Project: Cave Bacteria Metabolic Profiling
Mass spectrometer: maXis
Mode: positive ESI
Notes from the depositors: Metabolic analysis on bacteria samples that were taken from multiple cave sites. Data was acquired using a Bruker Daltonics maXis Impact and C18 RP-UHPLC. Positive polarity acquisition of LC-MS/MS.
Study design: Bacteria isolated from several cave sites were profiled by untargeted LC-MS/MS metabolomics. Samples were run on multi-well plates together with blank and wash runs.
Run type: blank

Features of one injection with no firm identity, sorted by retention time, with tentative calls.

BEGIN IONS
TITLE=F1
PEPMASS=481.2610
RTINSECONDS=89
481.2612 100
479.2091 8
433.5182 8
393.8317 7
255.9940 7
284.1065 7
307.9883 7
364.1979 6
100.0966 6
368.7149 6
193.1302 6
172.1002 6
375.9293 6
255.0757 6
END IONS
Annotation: Tentative composition C20H42NaO11+. This ion alone may not settle the call.

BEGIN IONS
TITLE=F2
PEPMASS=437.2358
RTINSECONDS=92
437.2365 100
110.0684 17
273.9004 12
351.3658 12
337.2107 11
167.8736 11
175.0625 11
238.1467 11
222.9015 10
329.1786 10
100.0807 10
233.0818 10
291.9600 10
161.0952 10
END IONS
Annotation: Tentative composition C18H38NaO10+. This ion alone may not settle the call.

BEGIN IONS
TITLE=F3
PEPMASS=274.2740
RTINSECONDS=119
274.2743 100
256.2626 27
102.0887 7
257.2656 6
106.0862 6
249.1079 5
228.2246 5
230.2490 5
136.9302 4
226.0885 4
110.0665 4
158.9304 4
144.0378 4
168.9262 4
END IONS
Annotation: Tentative composition C16H36NO2+.

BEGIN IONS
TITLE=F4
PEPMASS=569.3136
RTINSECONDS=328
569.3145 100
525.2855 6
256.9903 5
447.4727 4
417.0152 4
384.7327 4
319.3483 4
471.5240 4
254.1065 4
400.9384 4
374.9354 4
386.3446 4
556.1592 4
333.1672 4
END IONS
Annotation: Tentative composition C24H50NaO13+. This ion alone may not settle the call.

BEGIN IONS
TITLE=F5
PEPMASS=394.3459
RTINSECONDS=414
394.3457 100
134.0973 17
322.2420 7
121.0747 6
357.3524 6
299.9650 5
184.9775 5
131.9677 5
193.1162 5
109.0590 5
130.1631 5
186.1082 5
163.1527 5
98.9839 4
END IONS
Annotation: Tentative composition C28H44N+. A better scan would help confirm this.

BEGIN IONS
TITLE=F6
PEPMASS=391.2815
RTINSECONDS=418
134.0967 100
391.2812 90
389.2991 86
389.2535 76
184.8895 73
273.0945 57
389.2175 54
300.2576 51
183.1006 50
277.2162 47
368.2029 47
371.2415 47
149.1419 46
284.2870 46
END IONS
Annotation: Tentative composition C24H39O4+. A better scan would help confirm this. Much of the strong signal is not assigned to this ion.

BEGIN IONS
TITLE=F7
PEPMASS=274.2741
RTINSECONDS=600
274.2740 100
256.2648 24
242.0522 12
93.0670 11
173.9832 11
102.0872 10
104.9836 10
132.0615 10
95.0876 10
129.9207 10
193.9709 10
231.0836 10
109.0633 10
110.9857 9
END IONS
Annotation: Tentative composition C16H36NO2+.

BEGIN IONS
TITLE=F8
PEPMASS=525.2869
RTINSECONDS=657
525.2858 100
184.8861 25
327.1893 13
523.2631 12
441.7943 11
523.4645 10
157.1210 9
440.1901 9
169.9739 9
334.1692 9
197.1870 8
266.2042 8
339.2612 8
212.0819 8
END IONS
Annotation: Unknown.
